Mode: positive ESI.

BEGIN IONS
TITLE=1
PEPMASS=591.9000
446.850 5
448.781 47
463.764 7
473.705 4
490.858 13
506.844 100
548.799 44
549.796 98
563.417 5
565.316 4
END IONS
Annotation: Reads as inorganic or metal-containing ion. It comes off at 916 s.

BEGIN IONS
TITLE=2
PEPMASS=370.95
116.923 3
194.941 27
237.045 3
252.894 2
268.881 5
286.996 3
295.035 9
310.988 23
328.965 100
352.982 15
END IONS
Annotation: Reads as inorganic or metal-containing ion. It comes off at 925 s.

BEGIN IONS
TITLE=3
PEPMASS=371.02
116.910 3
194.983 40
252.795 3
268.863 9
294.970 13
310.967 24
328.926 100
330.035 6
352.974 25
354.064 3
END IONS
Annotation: Reads as inorganic or metal-containing ion. It comes off at 928 s.

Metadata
Study organism: Uncultured marine microbial community
MS platform: LTQ
Material: marine particulate organic matter
Setting: water column depth 140 m
Extract: intact polar lipids
Method: positive ionization, LTQ
Data set: Intact Polar Lipids from Marine Particulate Org Surface
Accession: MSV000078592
